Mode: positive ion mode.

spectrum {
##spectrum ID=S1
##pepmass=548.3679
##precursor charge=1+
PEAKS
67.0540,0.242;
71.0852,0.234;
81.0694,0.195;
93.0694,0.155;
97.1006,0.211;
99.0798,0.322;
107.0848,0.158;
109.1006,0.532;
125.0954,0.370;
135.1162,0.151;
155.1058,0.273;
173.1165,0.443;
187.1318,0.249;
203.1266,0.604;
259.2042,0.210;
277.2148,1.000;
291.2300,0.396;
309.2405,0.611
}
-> Ranked ion formulas (unconfirmed): C28H55NO7P+ (100% of fragment height). The first would be C28H54NO7P as [M+H]+. Under C28H55NO7P+: fragment formulas: 309.2405 C19H33O3+, 291.2300 C19H31O2+, 277.2148 C18H29O2+, 259.2042 C18H27O+, 203.1266 C10H19O4+, 187.1318 C10H19O3+, 173.1165 C9H17O3+, 155.1058 C9H15O2+, 135.1162 C10H15+, 125.0954 C8H13O+, 109.1006 C8H13+, 107.0848 C8H11+, 99.0798 C6H11O+, 97.1006 C7H13+, 93.0694 C7H9+, 81.0694 C6H9+, 71.0852 C5H11+, 67.0540 C5H7+. tR 11.6 min.

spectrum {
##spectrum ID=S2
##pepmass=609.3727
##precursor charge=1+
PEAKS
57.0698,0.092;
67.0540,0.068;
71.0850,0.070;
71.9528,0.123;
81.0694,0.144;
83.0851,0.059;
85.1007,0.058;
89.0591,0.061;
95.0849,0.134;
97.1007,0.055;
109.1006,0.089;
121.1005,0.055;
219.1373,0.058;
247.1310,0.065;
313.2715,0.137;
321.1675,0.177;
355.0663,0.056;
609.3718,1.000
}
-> Low-mass fragments fit 121.1005 C9H13+, 109.1006 C8H13+, 97.1007 C7H13+, 95.0849 C7H11+, 89.0591 C4H9O2+, 85.1007 C6H13+, 83.0851 C6H11+, 81.0694 C6H9+, 71.0850 C5H11+, 67.0540 C5H7+, 57.0698 C4H9+. Commonly read as 89.0591 (polyethylene glycol unit), though other structures fit. tR 11.8 min.

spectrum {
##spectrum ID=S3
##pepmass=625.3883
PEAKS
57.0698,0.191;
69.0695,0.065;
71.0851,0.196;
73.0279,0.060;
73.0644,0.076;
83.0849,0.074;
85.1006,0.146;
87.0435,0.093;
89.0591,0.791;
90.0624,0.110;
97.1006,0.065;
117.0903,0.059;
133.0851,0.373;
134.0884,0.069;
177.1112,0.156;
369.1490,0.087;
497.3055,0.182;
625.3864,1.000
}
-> Ranked ion formulas (unconfirmed): C32H58NaO10+ (91% of fragment height). Low-mass fragments fit 133.0851 C6H13O3+, 117.0903 C6H13O2+, 97.1006 C7H13+, 89.0591 C4H9O2+, 87.0435 C4H7O2+, 85.1006 C6H13+, 83.0849 C6H11+, 73.0644 C4H9O+, 73.0279 C3H5O2+, 71.0851 C5H11+, 69.0695 C5H9+, 57.0698 C4H9+. Commonly read as 133.0851 (polyethylene glycol unit), 89.0591 (polyethylene glycol unit), though other structures fit. tR 11.6 min.

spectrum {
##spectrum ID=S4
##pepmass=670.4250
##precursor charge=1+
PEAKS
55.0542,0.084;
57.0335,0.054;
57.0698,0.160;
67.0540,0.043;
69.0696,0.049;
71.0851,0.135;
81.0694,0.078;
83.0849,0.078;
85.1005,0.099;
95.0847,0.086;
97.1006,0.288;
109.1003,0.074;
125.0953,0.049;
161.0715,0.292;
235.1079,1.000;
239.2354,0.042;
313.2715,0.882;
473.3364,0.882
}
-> Ranked ion formulas (unconfirmed): C32H65NO11P+ (100% of fragment height). Under C32H65NO11P+: fragment formulas: 473.3364 C26H50O5P+, 313.2715 C19H37O3+, 239.2354 C16H31O+, 235.1079 C10H20O4P+, 125.0953 C8H13O+, 109.1003 C8H13+, 97.1006 C7H13+, 95.0847 C7H11+, 85.1005 C6H13+, 83.0849 C6H11+, 81.0694 C6H9+, 71.0851 C5H11+, 69.0696 C5H9+, 67.0540 C5H7+, 57.0698 C4H9+, 57.0335 C3H5O+, 55.0542 C4H7+. tR 11.7 min.

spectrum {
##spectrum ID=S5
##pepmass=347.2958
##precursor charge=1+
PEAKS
55.0542,0.397 (C4H7+);
57.0698,0.591 (C4H9+);
65.0053,0.219 (CH5OS+);
67.0540,0.028;
69.0695,0.840 (C5H9+);
71.0851,0.479 (C5H11+);
72.0360,0.122;
81.0694,0.051 (C6H9+);
83.0850,0.994 (C6H11+);
85.1006,0.303 (C6H13+);
89.0589,0.053;
95.0849,0.042 (C7H11+);
97.1006,1.000 (C7H13+);
111.1161,0.447 (C8H15+);
125.1317,0.131 (C9H17+);
139.1475,0.035;
329.2852,0.192 (C20H41OS+ loss of H2O);
347.2960,0.669 (C20H43O2S+ (precursor))
}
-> Ion formula probably C20H43O2S+. tR 11.8 min.
Candidates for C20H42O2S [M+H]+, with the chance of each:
  CS(=O)CCCCCCCCCCCCCCCCCCCO (in silico), p=0.11
  other, p=0.89

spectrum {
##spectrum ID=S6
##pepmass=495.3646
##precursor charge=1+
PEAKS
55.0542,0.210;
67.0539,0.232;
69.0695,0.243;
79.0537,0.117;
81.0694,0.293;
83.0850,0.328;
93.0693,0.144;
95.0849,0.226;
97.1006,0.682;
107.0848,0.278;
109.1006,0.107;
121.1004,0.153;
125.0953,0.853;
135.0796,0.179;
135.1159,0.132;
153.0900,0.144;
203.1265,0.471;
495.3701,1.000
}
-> Ranked ion formulas (unconfirmed): C29H51O6+ (100% of fragment height). The first would be C29H50O6 as [M+H]+. Under C29H51O6+: main product ions: 203.1265 C10H19O4+, 153.0900 C9H13O2+, 135.1159 C10H15+, 135.0796 C9H11O+, 125.0953 C8H13O+, 121.1004 C9H13+, 109.1006 C8H13+, 107.0848 C8H11+, 97.1006 C7H13+, 95.0849 C7H11+, 93.0693 C7H9+, 83.0850 C6H11+, 81.0694 C6H9+, 79.0537 C6H7+, 69.0695 C5H9+, 67.0539 C5H7+, 55.0542 C4H7+. tR 11.6 min.

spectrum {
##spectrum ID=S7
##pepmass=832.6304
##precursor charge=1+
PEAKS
69.0695,0.038;
71.0851,0.239 (C5H11+);
71.9799,0.056;
73.0643,0.095 (C4H9O+);
83.0849,0.046 (C6H11+);
85.1006,0.181 (C6H13+);
87.0435,0.109 (C4H7O2+);
89.0591,1.000 (C4H9O2+);
97.1006,0.073 (C7H13+);
99.1164,0.037;
111.1163,0.037;
117.0902,0.088 (C6H13O2+);
131.0695,0.030;
133.0851,0.500 (C6H13O3+);
177.1111,0.186 (C8H17O4+);
221.1362,0.028;
313.3089,0.045 (C20H41O2+);
357.3331,0.026
}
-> Tentatively CCCCCCCCCCCCCCCCOCCOCCOCCOCCOCCOCCOCCOCCOCCOCCOCCOCCOCCO or a related isomer (C42H86O14, [M+NH4]+). Likely class: Organooxygen compounds. tR 11.7 min.
Candidates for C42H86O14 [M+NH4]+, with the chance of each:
  CCCCCCCCCCCCCCCCOCCOCCOCCOCCOCCOCCOCCOCCOCCOCCOCCOCCOCCO, p=0.56
  other, p=0.44

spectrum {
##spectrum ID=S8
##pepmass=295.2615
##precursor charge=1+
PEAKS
57.0698,0.363 (C4H9+);
67.0539,0.517 (C5H7+);
69.0695,0.992 (C5H9+);
81.0694,0.963 (C6H9+);
83.0850,0.917 (C6H11+);
93.0693,0.369 (C7H9+);
95.0849,0.963 (C7H11+);
97.1005,0.821 (C7H13+ loss of C12H22O2);
109.1004,0.687 (C8H13+ loss of C11H22O2);
119.0849,0.364 (C9H11+ loss of C10H24O2);
121.1003,0.486 (C9H13+ loss of C10H22O2);
123.1161,0.369 (C9H15+ loss of C10H20O2);
133.1003,0.462 (C10H13+ loss of C9H22O2);
135.1160,0.438 (C10H15+ loss of C9H20O2);
147.1161,0.392 (C11H15+ loss of C8H20O2);
245.2248,1.000 (C18H29+ loss of CH6O2);
263.2353,0.746 (C18H31O+ loss of CH4O);
295.2610,0.495 (C19H35O2+ (precursor))
}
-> Tentatively the lipid FA 18:1;O methyl ester (C19H36O3, [M+H-H2O]+). tR 11.7 min.

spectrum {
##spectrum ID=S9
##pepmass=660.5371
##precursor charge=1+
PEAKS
57.0698,0.251 (C4H9+);
67.0539,0.207 (C5H7+);
71.0852,0.242 (C5H11+);
72.0144,0.137;
81.0694,0.266 (C6H9+);
83.0850,0.150 (C6H11+);
85.1006,0.152 (C6H13+);
93.0694,0.133 (C7H9+);
95.0849,0.304 (C7H11+);
109.1006,0.380 (C8H13+);
227.1265,0.217 (C12H19O4+);
229.1420,0.345 (C12H21O4+);
269.1729,0.143 (C15H25O4+);
277.2146,0.190 (C18H29O2+);
313.2717,1.000 (C19H37O3+);
467.3708,0.571;
507.4018,0.600;
589.4793,0.135 (C37H65O5+ loss of H9NO3)
}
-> Ion formula probably C37H74NO8+. tR 11.8 min.

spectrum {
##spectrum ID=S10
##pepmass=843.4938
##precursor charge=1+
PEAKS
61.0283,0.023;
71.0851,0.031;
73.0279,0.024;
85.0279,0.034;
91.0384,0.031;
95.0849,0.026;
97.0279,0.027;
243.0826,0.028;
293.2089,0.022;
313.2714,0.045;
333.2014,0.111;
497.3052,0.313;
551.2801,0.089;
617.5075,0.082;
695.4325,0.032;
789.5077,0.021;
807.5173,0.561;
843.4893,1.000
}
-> Losses from the precursor: HCl to 807.5173. Low-mass fragments fit 91.0384 C3H7O3+, 85.0279 C4H5O2+, 71.0851 C5H11+. tR 11.7 min.

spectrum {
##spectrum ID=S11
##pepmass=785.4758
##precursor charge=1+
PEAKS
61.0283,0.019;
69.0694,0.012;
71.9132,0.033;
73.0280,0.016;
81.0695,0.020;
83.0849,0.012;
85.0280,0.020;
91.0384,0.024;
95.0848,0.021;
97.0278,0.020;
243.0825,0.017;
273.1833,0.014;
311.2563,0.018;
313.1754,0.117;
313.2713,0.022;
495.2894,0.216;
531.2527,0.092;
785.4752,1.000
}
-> Low-mass fragments fit 97.0278 C5H5O2+, 95.0848 C7H11+, 91.0384 C3H7O3+, 85.0280 C4H5O2+, 83.0849 C6H11+, 81.0695 C6H9+, 73.0280 C3H5O2+, 69.0694 C5H9+, 61.0283 C2H5O2+. tR 11.6 min.

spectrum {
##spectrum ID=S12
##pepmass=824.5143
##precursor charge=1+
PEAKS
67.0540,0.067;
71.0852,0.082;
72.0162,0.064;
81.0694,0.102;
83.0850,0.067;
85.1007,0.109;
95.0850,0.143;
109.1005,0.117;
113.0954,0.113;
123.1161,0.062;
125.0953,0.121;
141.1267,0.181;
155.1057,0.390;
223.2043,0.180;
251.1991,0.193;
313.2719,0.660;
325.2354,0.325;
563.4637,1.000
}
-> Low-mass fragments fit 155.1057 C9H15O2+, 141.1267 C9H17O+, 125.0953 C8H13O+, 123.1161 C9H15+, 113.0954 C7H13O+, 109.1005 C8H13+, 95.0850 C7H11+, 85.1007 C6H13+, 83.0850 C6H11+, 81.0694 C6H9+, 71.0852 C5H11+, 67.0540 C5H7+. tR 11.9 min.

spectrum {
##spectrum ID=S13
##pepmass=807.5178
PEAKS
57.0699,0.019 (C4H9+);
71.0851,0.020 (C5H11+);
71.8894,0.017;
81.0695,0.019 (C6H9+);
85.0278,0.014 (C4H5O2+);
85.1006,0.016 (C6H13+);
91.0383,0.015 (C3H7O3+);
95.0849,0.025 (C7H11+);
97.0279,0.015 (C5H5O2+);
109.1006,0.016 (C8H13+);
155.1058,0.016 (C9H15O2+);
313.2717,0.069 (C19H37O3+);
325.2357,0.014 (C19H33O4+);
333.2015,0.178 (C18H30NaO4+);
497.3055,0.138 (C25H46NaO8+);
551.2798,0.065 (C27H44NaO10+);
563.4633,0.037 (C35H63O5+);
807.5173,1.000 (C43H76NaO12+ (precursor))
}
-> Ion formula probably C43H76NaO12+. tR 12.0 min.

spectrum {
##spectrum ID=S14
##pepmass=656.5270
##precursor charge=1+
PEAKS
57.0698,0.216 (C4H9+);
69.0695,0.038;
71.0851,0.258 (C5H11+);
73.0643,0.067 (C4H9O+);
83.0848,0.059 (C6H11+);
85.1006,0.194 (C6H13+);
87.0436,0.066 (C4H7O2+);
89.0591,1.000;
97.1007,0.086 (C7H13+);
99.1161,0.041 (C7H15+);
117.0902,0.070 (C6H13O2+);
133.0851,0.517;
177.1111,0.202;
221.1370,0.035;
313.2720,0.039;
313.3085,0.056 (C20H41O2+);
582.2661,0.082;
639.4988,0.080 (C34H71O10+ loss of NH3)
}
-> Likely CCCCCCCCCCCCCCCCOCCOCCOCCOCCOCCOCCOCCOCCOCCO or a close isomer (C34H70O10, [M+NH4]+). Likely class: Organooxygen compounds. tR 11.8 min.
Candidates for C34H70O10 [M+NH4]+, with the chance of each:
  CCCCCCCCCCCCCCCCOCCOCCOCCOCCOCCOCCOCCOCCOCCO, p=0.70
  other, p=0.30

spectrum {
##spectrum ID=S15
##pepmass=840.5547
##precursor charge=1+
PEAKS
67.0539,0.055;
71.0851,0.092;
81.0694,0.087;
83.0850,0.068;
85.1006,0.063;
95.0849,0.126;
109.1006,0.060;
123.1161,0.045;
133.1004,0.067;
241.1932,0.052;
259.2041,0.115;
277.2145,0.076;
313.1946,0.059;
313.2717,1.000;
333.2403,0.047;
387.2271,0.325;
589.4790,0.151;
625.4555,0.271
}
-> Low-mass fragments fit 133.1004 C10H13+, 109.1006 C8H13+, 95.0849 C7H11+, 85.1006 C6H13+, 83.0850 C6H11+, 81.0694 C6H9+, 71.0851 C5H11+, 67.0539 C5H7+. tR 12.0 min.

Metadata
Listed for the study as a whole: environmental samples, Synechococcus
Acquired on: Q Exactive Plus
Preparation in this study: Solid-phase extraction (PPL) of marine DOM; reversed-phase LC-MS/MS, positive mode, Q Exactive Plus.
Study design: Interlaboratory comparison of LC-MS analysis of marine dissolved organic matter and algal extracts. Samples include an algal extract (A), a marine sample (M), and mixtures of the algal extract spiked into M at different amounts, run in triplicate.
Material: algal extract
Method: positive mode MS2, Q Exactive Plus
Project: DOM Inter-Laboratory-LCMS-2021-Lab030
Keywords: DOM, Interlab study
